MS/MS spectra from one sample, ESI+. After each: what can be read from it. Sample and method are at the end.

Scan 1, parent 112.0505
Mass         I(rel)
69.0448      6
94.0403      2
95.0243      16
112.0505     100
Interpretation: Likely Cytosine, N=c1ccnc(O)[nH]1 or a close isomer (C4H5N3O, [M+H]+). Class: Diazines. Retention time: 4.3 min. Energy setting: 30.
Peak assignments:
69.0448 C3H5N2+
94.0403 C4H4N3+
95.0243 C4H3N2O+
112.0505 C4H6N3O+ precursor
Candidates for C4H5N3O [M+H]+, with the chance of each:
0.22 Cytosine, N=c1ccnc(O)[nH]1
0.78 none of these

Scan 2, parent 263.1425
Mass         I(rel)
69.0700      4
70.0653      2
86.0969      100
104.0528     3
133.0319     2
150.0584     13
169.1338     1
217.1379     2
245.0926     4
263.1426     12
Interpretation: Ion C11H23N2O3S+, likely [M+H]+ of C11H22N2O3S; structure open. Class: Carboxylic acids and derivatives. Retention time: 4.3 min. Energy setting: 30.
Peak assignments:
69.0700 C5H9+
86.0969 C5H12N+
150.0584 C5H12NO2S+
263.1426 C11H23N2O3S+ precursor
Candidates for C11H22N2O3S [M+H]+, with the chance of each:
0.17 Leu-met, CSCCC(NC(=O)C(N)CC(C)C)C(=O)O
0.07 H-Ile-Met-OH, CCC(C)C(N)C(=O)NC(CCSC)C(=O)O
0.76 none of these

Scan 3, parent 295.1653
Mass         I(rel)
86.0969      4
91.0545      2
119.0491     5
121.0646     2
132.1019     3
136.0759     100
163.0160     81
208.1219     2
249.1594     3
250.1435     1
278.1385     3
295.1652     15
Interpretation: Likely H-Tyr-Leu-OH, CC(C)CC(NC(=O)C(N)Cc1ccc(O)cc1)C(=O)O or a close isomer (C15H22N2O4, [M+H]+). Class: Carboxylic acids and derivatives. The spectrum may be mixed. Retention time: 4.3 min. Energy setting: 30.
Peak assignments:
86.0969 C5H12N+
119.0491 C8H7O+
136.0759 C8H10NO+
295.1652 C15H23N2O4+ precursor
Candidates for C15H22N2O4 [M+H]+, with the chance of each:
0.27 H-Tyr-Leu-OH, CC(C)CC(NC(=O)C(N)Cc1ccc(O)cc1)C(=O)O
0.11 H-Tyr-Ile-OH, CCC(C)C(NC(=O)C(N)Cc1ccc(O)cc1)C(=O)O
0.62 none of these

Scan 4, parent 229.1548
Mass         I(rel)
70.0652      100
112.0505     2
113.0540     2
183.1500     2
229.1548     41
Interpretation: [M+H]+ of C11H20N2O3; a weak lead is Pro-ile, CCC(C)C(NC(=O)C1CCCN1)C(=O)O or something close to it. Class: Carboxylic acids and derivatives. Retention time: 4.3 min. Energy setting: 30.
Peak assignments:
70.0652 C4H8N+
229.1548 C11H21N2O3+ precursor
Candidates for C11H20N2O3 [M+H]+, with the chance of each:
0.38 Pro-ile, CCC(C)C(NC(=O)C1CCCN1)C(=O)O
0.62 none of these

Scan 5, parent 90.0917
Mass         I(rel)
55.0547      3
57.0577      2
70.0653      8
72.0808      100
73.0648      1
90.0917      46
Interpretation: Likely Dimethylethanolamine, CN(C)CCO (C4H11NO, [M+H]+). Class: Organonitrogen compounds. Retention time: 4.4 min. Energy setting: 30.
Peak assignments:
72.0808 C4H10N+
90.0917 C4H12NO+ precursor
Candidates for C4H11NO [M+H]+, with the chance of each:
0.77 Dimethylethanolamine, CN(C)CCO
0.23 none of these

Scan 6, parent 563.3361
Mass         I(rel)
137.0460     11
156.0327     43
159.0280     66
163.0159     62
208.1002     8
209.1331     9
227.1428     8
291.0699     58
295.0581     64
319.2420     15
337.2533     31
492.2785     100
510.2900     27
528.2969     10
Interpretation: [M+NH4]+ of C27H47NO8S; a weak lead is CC(CCC(=O)NC(CO)CS(=O)(=O)O)C1CCC2C3C(O)CC4CC(O)CCC4(C)C3CC(O)C12C or something close to it. Class: Steroids and steroid derivatives. Retention time: 4.4 min. Energy setting: 30.
Peak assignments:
156.0327 C3H10NO4S+
159.0280 C6H7O5+
208.1002 C8H18NO3S+
209.1331 C16H17+
227.1428 C16H19O+
337.2533 C24H33O+
492.2785 C27H42NO5S+
510.2900 C27H44NO6S+
Candidates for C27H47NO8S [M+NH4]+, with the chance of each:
0.41 CC(CCC(=O)NC(CO)CS(=O)(=O)O)C1CCC2C3C(O)CC4CC(O)CCC4(C)C3CC(O)C12C
0.06 CC(CCC(=O)NCC(O)CS(=O)(=O)O)C1CCC2C3C(O)CC4CC(O)CCC4(C)C3CC(O)C12C (in silico)
0.53 none of these

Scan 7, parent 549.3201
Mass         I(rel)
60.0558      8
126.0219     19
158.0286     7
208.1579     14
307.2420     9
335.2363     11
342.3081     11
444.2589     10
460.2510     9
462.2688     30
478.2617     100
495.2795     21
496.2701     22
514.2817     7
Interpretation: Best ion formula, uncertain: C26H49N2O8S+. Another ion of the same compound would help confirm this. Retention time: 4.4 min. Energy setting: 30.
Peak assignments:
126.0219 C2H8NO3S+
208.1579 C12H20N2O+•
444.2589 C22H38NO8+
460.2510 C26H38NO4S+
478.2617 C26H40NO5S+

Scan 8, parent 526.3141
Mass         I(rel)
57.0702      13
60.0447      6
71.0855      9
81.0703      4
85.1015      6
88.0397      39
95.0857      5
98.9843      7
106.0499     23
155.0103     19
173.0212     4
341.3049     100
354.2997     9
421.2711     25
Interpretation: A weak lead: LPS 18:0, C24H48NO9P, [M+H]+. Retention time: 4.4 min. Energy setting: 30.
Peak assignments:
57.0702 C4H9+
60.0447 C2H6NO+
71.0855 C5H11+
85.1015 C6H13+
88.0397 C3H6NO2+
95.0857 C7H11+
98.9843 H4O4P+
106.0499 C3H8NO3+
155.0103 C3H8O5P+
173.0212 C3H10O6P+
341.3049 C21H41O3+
354.2997 C21H40NO3+
421.2711 C21H42O6P+

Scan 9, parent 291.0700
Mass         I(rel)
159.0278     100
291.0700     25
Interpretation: Likely Inosine, O=c1nc[nH]c2c1ncn2C1OC(CO)C(O)C1O (C10H12N4O5, [M+Na]+). Class: Purine nucleosides. Another ion of the same compound would help confirm this. Retention time: 4.4 min. Energy setting: 30.
Peak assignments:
159.0278 C5H4N4NaO+
291.0700 C10H12N4NaO5+ precursor

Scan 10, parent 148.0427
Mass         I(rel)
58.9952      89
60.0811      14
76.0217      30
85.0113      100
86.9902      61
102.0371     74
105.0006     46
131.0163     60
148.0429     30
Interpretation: Tentatively 2-methyl-1,3-thiazolidine-4-carboxylic acid, CC1NC(C(=O)O)CS1 (C5H9NO2S, [M+H]+). Class: Carboxylic acids and derivatives. Retention time: 4.4 min. Energy setting: 30.
Peak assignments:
58.9952 C2H3S+
60.0811 C3H10N+
76.0217 C2H6NS+
85.0113 C4H5S+
86.9902 C3H3OS+
102.0371 C4H8NS+
105.0006 C3H5O2S+
131.0163 C5H7O2S+
148.0429 C5H10NO2S+ precursor
Candidates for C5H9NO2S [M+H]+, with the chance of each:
0.70 2-methyl-1,3-thiazolidine-4-carboxylic acid, CC1NC(C(=O)O)CS1
0.30 none of these

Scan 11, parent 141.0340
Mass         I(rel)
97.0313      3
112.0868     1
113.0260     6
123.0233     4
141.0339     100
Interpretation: Reads as aluminium adduct ion (AlC2H10O5+). Retention time: 4.4 min. Energy setting: 30.

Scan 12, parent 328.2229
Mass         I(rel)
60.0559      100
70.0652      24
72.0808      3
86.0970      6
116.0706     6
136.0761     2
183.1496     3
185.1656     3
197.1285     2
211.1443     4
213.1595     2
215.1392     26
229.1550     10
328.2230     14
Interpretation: Best ion formula, uncertain: C16H30N3O4+. The spectrum may be mixed. Retention time: 4.4 min. Energy setting: 30.
Peak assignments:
70.0652 C4H8N+
86.0970 C5H12N+
116.0706 C5H10NO2+
211.1443 C11H19N2O2+
215.1392 C10H19N2O3+
229.1550 C11H21N2O3+
328.2230 C16H30N3O4+ precursor

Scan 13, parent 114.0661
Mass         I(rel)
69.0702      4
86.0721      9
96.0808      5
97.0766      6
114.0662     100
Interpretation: Best ion formula, uncertain: C4H8N3O+. Retention time: 4.5 min. Energy setting: 30.

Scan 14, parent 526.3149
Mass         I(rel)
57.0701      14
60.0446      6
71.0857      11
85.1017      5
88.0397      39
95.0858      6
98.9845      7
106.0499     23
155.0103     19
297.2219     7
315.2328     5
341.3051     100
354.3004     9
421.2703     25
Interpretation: A weak lead: LPS 18:0, C24H48NO9P, [M+H]+. Retention time: 4.5 min. Energy setting: 30.
Peak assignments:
57.0701 C4H9+
60.0446 C2H6NO+
71.0857 C5H11+
85.1017 C6H13+
88.0397 C3H6NO2+
95.0858 C7H11+
98.9845 H4O4P+
106.0499 C3H8NO3+
155.0103 C3H8O5P+
297.2219 C21H29O+
315.2328 C21H31O2+
341.3051 C21H41O3+
354.3004 C21H40NO3+

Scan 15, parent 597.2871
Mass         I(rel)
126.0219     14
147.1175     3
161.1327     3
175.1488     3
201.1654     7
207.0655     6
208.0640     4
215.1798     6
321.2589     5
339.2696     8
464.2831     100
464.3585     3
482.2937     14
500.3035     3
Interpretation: Ion formula C26H49N2O9S2+; adduct and structure open. Retention time: 4.5 min. Energy setting: 30.

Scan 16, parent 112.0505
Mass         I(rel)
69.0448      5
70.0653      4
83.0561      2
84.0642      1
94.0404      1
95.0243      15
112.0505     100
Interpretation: Likely Cytosine, N=c1ccnc(O)[nH]1 (C4H5N3O, [M+H]+). Class: Diazines. Retention time: 4.5 min. Energy setting: 30.
Peak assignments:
69.0448 C3H5N2+
94.0404 C4H4N3+
95.0243 C4H3N2O+
112.0505 C4H6N3O+ precursor
Candidates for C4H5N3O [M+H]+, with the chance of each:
0.81 Cytosine, N=c1ccnc(O)[nH]1
0.19 none of these

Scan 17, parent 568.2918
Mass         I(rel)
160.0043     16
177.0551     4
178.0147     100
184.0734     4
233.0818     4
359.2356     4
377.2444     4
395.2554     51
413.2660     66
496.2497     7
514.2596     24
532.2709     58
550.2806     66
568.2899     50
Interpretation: Tentatively CC(CCC(=O)NC(CO)CS(=O)(=O)O)C1CCC2C3C(O)CC4CC(O)CCC4(C)C3CC(O)C12C (C27H47NO8S, [M+Na]+). Class: Steroids and steroid derivatives. Retention time: 4.6 min. Energy setting: 30.
Peak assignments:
160.0043 C3H7NNaO3S+
177.0551 C10H9O3+
178.0147 C3H9NNaO4S+
413.2660 C24H38NaO4+
550.2806 C27H45NNaO7S+
568.2899 C27H47NNaO8S+ precursor
Candidates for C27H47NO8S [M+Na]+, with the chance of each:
0.70 CC(CCC(=O)NC(CO)CS(=O)(=O)O)C1CCC2C3C(O)CC4CC(O)CCC4(C)C3CC(O)C12C
0.30 none of these

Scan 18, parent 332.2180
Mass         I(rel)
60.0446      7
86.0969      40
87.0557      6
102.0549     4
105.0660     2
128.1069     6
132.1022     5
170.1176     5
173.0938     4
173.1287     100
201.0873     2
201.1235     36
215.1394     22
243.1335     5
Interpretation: [M+H]+ of C15H29N3O5; a weak lead is Ser-Ile-Leu, CCC(C)C(NC(=O)C(N)CO)C(=O)NC(CC(C)C)C(=O)O or something close to it. Class: Carboxylic acids and derivatives. Retention time: 4.6 min. Energy setting: 30.
Peak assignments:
60.0446 C2H6NO+
86.0969 C5H12N+
87.0557 C3H7N2O+
128.1069 C7H14NO+
132.1022 C6H14NO2+
170.1176 C9H16NO2+
173.1287 C8H17N2O2+
201.1235 C9H17N2O3+
215.1394 C10H19N2O3+
243.1335 C11H19N2O4+
Candidates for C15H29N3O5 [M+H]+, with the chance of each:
0.16 Ser-Ile-Ile, CCC(C)C(NC(=O)C(NC(=O)C(N)CO)C(C)CC)C(=O)O
0.10 Ser-Ile-Leu, CCC(C)C(NC(=O)C(N)CO)C(=O)NC(CC(C)C)C(=O)O
0.04 Ser-Leu-Leu, CC(C)CC(NC(=O)C(CC(C)C)NC(=O)C(N)CO)C(=O)O
0.04 Ser-Leu-Ile, CCC(C)C(NC(=O)C(CC(C)C)NC(=O)C(N)CO)C(=O)O
0.66 none of these

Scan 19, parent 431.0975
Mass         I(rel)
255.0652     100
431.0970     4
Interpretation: Ion C21H19O10+, likely [M+H]+ of C21H18O10; structure open. This scan alone may not settle the call. Retention time: 4.6 min. Energy setting: 30.
Peak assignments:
255.0652 C15H11O4+
431.0970 C21H19O10+ precursor

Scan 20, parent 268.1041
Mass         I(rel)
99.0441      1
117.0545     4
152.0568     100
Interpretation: Likely 2'-Deoxyguanosine, N=c1nc(O)c2ncn(C3CC(O)C(CO)O3)c2[nH]1 (C10H13N5O4, [M+H]+). Class: Purine nucleosides. Retention time: 4.6 min. Energy setting: 30.
Peak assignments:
152.0568 C5H6N5O+ from *n1cnc2c(O)nc(=N)[nH]c21
Candidates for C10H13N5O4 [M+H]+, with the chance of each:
0.81 2'-Deoxyguanosine, N=c1nc(O)c2ncn(C3CC(O)C(CO)O3)c2[nH]1
0.05 Nc1nc(=O)[nH]c2c1ncn2C1CC(O)C(CO)O1
0.14 none of these

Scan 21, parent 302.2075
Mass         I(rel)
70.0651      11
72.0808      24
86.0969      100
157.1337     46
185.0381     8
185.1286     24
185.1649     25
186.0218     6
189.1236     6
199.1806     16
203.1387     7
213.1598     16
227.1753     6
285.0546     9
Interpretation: [M+H]+ of C14H27N3O4; a weak lead is Ala-Ile-Val, CCC(C)C(NC(=O)C(C)N)C(=O)NC(C(=O)O)C(C)C or something close to it. Retention time: 4.6 min. Energy setting: 30.
Peak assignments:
70.0651 C4H8N+
72.0808 C4H10N+
86.0969 C5H12N+
157.1337 C8H17N2O+
185.1286 C9H17N2O2+
185.1649 C10H21N2O+
189.1236 C8H17N2O3+
199.1806 C11H23N2O+
203.1387 C9H19N2O3+
213.1598 C11H21N2O2+
227.1753 C12H23N2O2+
Candidates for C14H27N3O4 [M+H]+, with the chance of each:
0.53 Ala-Ile-Val, CCC(C)C(NC(=O)C(C)N)C(=O)NC(C(=O)O)C(C)C
0.06 Ala-Leu-Val, CC(C)CC(NC(=O)C(C)N)C(=O)NC(C(=O)O)C(C)C
0.41 none of these

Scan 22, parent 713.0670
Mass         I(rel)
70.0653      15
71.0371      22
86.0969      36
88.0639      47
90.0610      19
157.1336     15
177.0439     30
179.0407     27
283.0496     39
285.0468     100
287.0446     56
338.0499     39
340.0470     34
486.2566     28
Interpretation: By mass alone: 157.1336 C8H17N2O+, 86.0969 C5H12N+, 70.0653 C4H8N+. Retention time: 4.6 min. Energy setting: 30.

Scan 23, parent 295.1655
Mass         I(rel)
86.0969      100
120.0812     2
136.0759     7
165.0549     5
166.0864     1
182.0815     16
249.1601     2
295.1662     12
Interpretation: [M+H]+ of C15H22N2O4; a weak lead is H-Leu-Tyr-OH, CC(C)CC(N)C(=O)NC(Cc1ccc(O)cc1)C(=O)O or something close to it. Class: Carboxylic acids and derivatives. Retention time: 4.7 min. Energy setting: 30.
Peak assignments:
86.0969 C5H12N+
136.0759 C8H10NO+
165.0549 C9H9O3+
182.0815 C9H12NO3+
295.1662 C15H23N2O4+ precursor
Candidates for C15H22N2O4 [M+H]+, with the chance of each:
0.65 H-Leu-Tyr-OH, CC(C)CC(N)C(=O)NC(Cc1ccc(O)cc1)C(=O)O
0.11 Ile-Tyr, CCC(C)C(N)C(=O)NC(Cc1ccc(O)cc1)C(=O)O
0.24 none of these

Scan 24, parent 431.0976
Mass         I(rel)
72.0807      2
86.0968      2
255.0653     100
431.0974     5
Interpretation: Ion C21H19O10+, likely [M+H]+ of C21H18O10; structure open. Retention time: 4.7 min. Energy setting: 30.
Peak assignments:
255.0653 C15H11O4+
431.0974 C21H19O10+ precursor

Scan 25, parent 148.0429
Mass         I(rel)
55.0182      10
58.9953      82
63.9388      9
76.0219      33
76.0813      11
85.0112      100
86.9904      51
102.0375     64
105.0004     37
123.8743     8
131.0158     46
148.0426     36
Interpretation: Tentatively 2-methyl-1,3-thiazolidine-4-carboxylic acid, CC1NC(C(=O)O)CS1 (C5H9NO2S, [M+H]+). Class: Carboxylic acids and derivatives. Retention time: 4.7 min. Energy setting: 30.
Peak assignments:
55.0182 C3H3O+
58.9953 C2H3S+
76.0219 C2H6NS+
85.0112 C4H5S+
86.9904 C3H3OS+
102.0375 C4H8NS+
105.0004 C3H5O2S+
131.0158 C5H7O2S+
148.0426 C5H10NO2S+ precursor
Candidates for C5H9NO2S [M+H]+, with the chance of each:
0.69 2-methyl-1,3-thiazolidine-4-carboxylic acid, CC1NC(C(=O)O)CS1
0.31 none of these

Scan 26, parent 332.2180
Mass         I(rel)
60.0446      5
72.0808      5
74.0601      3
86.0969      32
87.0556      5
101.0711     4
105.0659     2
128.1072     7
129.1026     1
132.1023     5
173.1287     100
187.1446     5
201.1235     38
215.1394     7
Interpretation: [M+H]+ of C15H29N3O5; a weak lead is Ser-Ile-Leu, CCC(C)C(NC(=O)C(N)CO)C(=O)NC(CC(C)C)C(=O)O or something close to it. Class: Carboxylic acids and derivatives. Retention time: 4.7 min. Energy setting: 30.
Peak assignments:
60.0446 C2H6NO+
72.0808 C4H10N+
86.0969 C5H12N+
87.0556 C3H7N2O+
128.1072 C7H14NO+
132.1023 C6H14NO2+
173.1287 C8H17N2O2+
187.1446 C9H19N2O2+
201.1235 C9H17N2O3+
215.1394 C10H19N2O3+
Candidates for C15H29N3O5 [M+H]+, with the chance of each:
0.16 Ser-Ile-Ile, CCC(C)C(NC(=O)C(NC(=O)C(N)CO)C(C)CC)C(=O)O
0.10 Ser-Ile-Leu, CCC(C)C(NC(=O)C(N)CO)C(=O)NC(CC(C)C)C(=O)O
0.04 Ser-Leu-Leu, CC(C)CC(NC(=O)C(CC(C)C)NC(=O)C(N)CO)C(=O)O
0.04 Ser-Leu-Ile, CCC(C)C(NC(=O)C(CC(C)C)NC(=O)C(N)CO)C(=O)O
0.66 none of these

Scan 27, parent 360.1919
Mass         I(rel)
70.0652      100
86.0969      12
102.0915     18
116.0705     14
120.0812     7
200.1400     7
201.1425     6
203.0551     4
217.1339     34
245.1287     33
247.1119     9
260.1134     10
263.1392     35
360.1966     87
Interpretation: Tentative formulas, best first: C19H26N3O4+ (score 0.75, explains 80%). Top candidate: [M+H]+ of C19H25N3O4. Assuming C19H26N3O4+: assigned ions: 263.1392 C14H19N2O3+, 247.1119 C18H15O+, 245.1287 C14H17N2O2+, 217.1339 C13H17N2O+, 200.1400 C9H18N3O2+, 120.0812 C8H10N+, 116.0705 C5H10NO2+, 102.0915 C5H12NO+, 86.0969 C5H12N+, 70.0652 C4H8N+. Retention time: 4.7 min. Energy setting: 30.

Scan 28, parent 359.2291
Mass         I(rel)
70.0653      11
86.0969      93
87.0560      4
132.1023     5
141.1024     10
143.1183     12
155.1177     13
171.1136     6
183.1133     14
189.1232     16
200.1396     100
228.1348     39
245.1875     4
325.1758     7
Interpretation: [M+H]+ of C16H30N4O5; a weak lead is Asn-Leu-Ile, CCC(C)C(NC(=O)C(CC(C)C)NC(=O)C(N)CC(N)=O)C(=O)O or something close to it. Class: Polypeptides. Retention time: 4.7 min. Energy setting: 30.
Peak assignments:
70.0653 C4H8N+
86.0969 C5H12N+
132.1023 C6H14NO2+
141.1024 C7H13N2O+
143.1183 C7H15N2O+
155.1177 C8H15N2O+
171.1136 C8H15N2O2+
183.1133 C9H15N2O2+
189.1232 C8H17N2O3+
200.1396 C9H18N3O2+
228.1348 C10H18N3O3+
Candidates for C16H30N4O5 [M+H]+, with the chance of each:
0.10 Asn-Ile-Ile, CCC(C)C(NC(=O)C(NC(=O)C(N)CC(N)=O)C(C)CC)C(=O)O
0.04 Asn-Ile-Leu, CCC(C)C(NC(=O)C(N)CC(N)=O)C(=O)NC(CC(C)C)C(=O)O
0.04 Asn-Leu-Ile, CCC(C)C(NC(=O)C(CC(C)C)NC(=O)C(N)CC(N)=O)C(=O)O
0.82 none of these

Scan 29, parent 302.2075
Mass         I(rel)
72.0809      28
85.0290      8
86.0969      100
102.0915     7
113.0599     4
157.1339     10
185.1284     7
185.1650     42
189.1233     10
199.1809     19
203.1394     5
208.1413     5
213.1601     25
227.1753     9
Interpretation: [M+H]+ of C14H27N3O4; a weak lead is Ile-Val-Ala, CCC(C)C(N)C(=O)NC(C(=O)NC(C)C(=O)O)C(C)C or something close to it. Retention time: 4.7 min. Energy setting: 30.
Peak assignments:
72.0809 C4H10N+
85.0290 C4H5O2+
86.0969 C5H12N+
102.0915 C5H12NO+
113.0599 C6H9O2+
157.1339 C8H17N2O+
185.1284 C9H17N2O2+
185.1650 C10H21N2O+
189.1233 C8H17N2O3+
199.1809 C11H23N2O+
203.1394 C9H19N2O3+
213.1601 C11H21N2O2+
227.1753 C12H23N2O2+
Candidates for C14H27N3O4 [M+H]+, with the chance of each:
0.24 Ile-Val-Ala, CCC(C)C(N)C(=O)NC(C(=O)NC(C)C(=O)O)C(C)C
0.04 Val-Ile-Ala, CCC(C)C(NC(=O)C(N)C(C)C)C(=O)NC(C)C(=O)O
0.03 Leu-Val-Ala, CC(C)CC(N)C(=O)NC(C(=O)NC(C)C(=O)O)C(C)C
0.69 none of these

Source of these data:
Acquired on: Thermo Q Exactive HF hybrid Orbitrap
Preparation in this study: Intestinal content lysed in acetonitrile/methanol/ammonium bicarbonate, protein precipitated with methanol, MTBE liquid-liquid extraction, hydrophilic phase analysed by HILIC ( XBridge BEH Amide) on Q Exactive HF, positive mode.
Run type: pooled QC
Run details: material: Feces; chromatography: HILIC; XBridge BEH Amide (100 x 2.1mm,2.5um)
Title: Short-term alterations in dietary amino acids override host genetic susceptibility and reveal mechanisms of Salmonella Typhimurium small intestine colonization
